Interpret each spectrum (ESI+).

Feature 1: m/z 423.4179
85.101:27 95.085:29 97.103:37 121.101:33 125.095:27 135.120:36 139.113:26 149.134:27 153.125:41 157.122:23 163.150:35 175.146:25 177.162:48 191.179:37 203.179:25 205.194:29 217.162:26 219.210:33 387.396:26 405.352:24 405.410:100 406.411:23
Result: Ion formula probably C28H55O2+. Another ion of the same compound would help confirm this. Eluted at 1157 s.

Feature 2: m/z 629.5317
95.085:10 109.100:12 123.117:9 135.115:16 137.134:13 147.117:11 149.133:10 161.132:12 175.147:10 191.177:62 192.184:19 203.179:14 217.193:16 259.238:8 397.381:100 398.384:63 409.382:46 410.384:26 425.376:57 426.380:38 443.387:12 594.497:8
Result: Ion formula probably C40H70NO4+. What was isolated is the M+1 isotope of that ion. Estimated probability 0.77. Eluted at 1157 s.

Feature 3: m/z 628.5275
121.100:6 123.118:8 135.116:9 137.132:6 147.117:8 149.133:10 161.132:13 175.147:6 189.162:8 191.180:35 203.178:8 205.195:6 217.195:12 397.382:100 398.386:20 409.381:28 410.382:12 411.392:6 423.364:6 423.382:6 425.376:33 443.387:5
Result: Fragments: 425.376 C30H49O+, 423.382 C27H51O3+, 409.381 C30H49+, 203.178 C15H23+, 189.162 C14H21+, 137.132 C10H17+. Ion formula probably C40H70NO4+. Eluted at 1158 s.

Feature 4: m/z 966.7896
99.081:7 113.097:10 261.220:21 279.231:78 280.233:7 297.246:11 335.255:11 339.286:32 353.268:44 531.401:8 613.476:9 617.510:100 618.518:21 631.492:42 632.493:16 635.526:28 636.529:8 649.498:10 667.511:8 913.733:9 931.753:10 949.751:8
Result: Small ions: 99.081 C6H11O+. Eluted at 1159 s.

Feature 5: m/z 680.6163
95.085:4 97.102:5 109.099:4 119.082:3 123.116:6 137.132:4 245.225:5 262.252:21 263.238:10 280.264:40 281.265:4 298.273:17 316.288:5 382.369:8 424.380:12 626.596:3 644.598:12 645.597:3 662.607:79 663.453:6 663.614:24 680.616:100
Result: Small ions: 137.132 C10H17+, 123.116 C9H15+. Eluted at 1161 s.

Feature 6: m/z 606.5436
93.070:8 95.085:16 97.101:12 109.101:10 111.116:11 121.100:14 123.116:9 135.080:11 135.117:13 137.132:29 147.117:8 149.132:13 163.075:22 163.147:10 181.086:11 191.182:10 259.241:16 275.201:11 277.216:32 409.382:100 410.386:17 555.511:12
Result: Assigned ions: 163.075 C10H11O2+, 137.132 C10H17+, 95.085 C7H11+. Ion formula probably C38H72NO4+. Eluted at 1161 s.

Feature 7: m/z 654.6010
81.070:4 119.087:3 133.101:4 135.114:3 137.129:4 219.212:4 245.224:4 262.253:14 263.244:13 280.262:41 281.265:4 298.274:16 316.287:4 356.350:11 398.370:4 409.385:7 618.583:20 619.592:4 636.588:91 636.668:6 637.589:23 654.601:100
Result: A weak lead: Cer 40:1;O4, C40H79NO5, [M+H]+. This scan alone may not settle the call. Estimated probability 0.67. Eluted at 1162 s.

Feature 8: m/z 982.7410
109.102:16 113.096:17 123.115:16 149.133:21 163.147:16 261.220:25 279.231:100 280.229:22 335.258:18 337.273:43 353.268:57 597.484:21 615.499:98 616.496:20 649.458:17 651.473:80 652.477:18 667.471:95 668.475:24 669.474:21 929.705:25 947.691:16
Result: Small ions: 163.147 C12H19+, 123.115 C9H15+, 113.096 C7H13O+. Eluted at 1162 s.

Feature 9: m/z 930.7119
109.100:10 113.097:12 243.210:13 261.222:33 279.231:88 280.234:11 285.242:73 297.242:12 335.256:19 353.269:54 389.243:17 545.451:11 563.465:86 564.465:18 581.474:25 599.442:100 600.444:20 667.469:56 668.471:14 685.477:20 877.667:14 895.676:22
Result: Small ions: 109.100 C8H13+. Eluted at 1164 s.

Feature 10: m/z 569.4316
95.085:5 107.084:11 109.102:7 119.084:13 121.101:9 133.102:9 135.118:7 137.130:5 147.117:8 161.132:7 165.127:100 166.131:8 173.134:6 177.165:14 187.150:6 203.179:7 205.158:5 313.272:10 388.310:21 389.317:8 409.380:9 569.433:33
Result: Small ions: 119.084 C9H11+, 107.084 C8H11+, 95.085 C7H11+. Eluted at 1164 s.

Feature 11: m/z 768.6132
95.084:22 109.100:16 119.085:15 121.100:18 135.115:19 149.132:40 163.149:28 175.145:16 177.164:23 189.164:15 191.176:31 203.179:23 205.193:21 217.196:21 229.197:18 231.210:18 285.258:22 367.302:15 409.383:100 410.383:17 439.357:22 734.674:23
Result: Small ions: 119.085 C9H11+, 109.100 C8H13+, 95.084 C7H11+. Eluted at 1165 s.

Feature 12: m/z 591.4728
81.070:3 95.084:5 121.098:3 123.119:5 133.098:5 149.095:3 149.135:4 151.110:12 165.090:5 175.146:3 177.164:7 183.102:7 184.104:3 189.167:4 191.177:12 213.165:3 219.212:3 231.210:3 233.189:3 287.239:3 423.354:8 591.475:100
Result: Formula candidates: C38H64NaO3+ (57% of fragment height). Small ions: 149.095 C10H13O+, 81.070 C6H9+. Eluted at 1165 s.

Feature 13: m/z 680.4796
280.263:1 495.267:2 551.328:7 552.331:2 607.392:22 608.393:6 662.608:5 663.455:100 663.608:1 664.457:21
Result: Ion formula probably C42H67NO4P+. Another ion of the same compound would help confirm this. Eluted at 1166 s.

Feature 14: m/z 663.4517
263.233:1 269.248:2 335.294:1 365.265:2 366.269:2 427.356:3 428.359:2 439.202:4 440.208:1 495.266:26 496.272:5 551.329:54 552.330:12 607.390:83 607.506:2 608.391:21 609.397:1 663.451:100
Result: Ion formula probably C42H64O4P+. This spectrum alone may not be enough to confirm it. Eluted at 1166 s.

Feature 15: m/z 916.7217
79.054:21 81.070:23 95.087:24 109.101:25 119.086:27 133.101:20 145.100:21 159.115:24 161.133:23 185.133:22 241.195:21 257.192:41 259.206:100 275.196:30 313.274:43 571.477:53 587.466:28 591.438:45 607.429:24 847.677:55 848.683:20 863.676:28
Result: Small ions: 159.115 C12H15+, 145.100 C11H13+, 81.070 C6H9+, 79.054 C6H7+. Eluted at 1167 s.

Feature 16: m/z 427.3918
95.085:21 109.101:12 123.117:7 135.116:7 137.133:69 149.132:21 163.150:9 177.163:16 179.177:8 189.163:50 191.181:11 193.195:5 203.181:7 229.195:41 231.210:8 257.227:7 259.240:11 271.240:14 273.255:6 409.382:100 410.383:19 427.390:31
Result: Fragment formulas: 409.382 C30H49+, 189.163 C14H21+. Ion C30H51O+, likely [M+H]+ of C30H50O; structure open. Likely class: Prenol lipids. Estimated probability 0.88. Eluted at 1168 s.

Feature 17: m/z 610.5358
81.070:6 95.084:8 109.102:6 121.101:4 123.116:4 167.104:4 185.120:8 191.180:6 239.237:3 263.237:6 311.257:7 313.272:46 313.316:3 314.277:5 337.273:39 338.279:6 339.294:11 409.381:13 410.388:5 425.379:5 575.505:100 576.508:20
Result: Main product ions: 337.273 C21H37O3+, 313.272 C19H37O3+, 311.257 C19H35O3+, 95.084 C7H11+. Ion formula C37H72NO5+; adduct and structure open. Eluted at 1170 s.

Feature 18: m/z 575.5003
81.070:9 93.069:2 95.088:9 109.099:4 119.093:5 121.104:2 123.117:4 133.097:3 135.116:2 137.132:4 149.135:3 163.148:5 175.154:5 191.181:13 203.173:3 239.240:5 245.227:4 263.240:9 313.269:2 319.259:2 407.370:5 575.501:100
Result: Small ions: 163.148 C12H19+, 137.132 C10H17+, 93.069 C7H9+, 81.070 C6H9+. Eluted at 1172 s.

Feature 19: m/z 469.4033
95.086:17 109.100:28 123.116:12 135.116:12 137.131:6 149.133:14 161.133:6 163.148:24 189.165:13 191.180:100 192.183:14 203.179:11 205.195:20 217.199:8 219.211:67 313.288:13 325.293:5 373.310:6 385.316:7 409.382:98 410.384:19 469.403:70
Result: Small ions: 137.131 C10H17+, 123.116 C9H15+, 109.100 C8H13+. Eluted at 1174 s.

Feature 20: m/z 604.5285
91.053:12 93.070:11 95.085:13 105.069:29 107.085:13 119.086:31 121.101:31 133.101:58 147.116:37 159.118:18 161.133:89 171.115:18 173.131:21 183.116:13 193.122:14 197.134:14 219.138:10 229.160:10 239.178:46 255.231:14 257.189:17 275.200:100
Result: Assigned ions: 239.178 C18H23+, 173.131 C13H17+, 171.115 C13H15+, 105.069 C8H9+. Ion C38H70NO4+, likely [M+NH4]+ of C38H66O4; structure open. Eluted at 1176 s.

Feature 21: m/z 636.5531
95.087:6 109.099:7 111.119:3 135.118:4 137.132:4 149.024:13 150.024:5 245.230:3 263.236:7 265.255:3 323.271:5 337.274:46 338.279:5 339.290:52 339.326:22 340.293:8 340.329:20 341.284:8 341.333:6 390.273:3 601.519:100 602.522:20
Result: Ion formula C39H74NO5+; adduct and structure open. This scan alone may not settle the call. Eluted at 1177 s.

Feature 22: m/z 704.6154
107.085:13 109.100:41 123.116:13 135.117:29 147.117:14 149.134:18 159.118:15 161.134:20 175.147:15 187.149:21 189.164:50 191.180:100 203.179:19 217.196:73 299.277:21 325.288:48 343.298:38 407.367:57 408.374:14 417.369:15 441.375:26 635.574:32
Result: Small ions: 123.116 C9H15+, 109.100 C8H13+, 107.085 C8H11+. Eluted at 1178 s.

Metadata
Organism or sample type: Euphorbia lagascae
Mass spectrometer: maXis
Sample metadata: extract: ethyl acetate then acetonitrile; setting: botanical garden greenhouse; method: LC-MS/MS reverse phase C18, ESI positive, qTOF maXis II; material: whole plant, pooled specimens
Study: Metabolomic profiles of 43 Euphorbia species
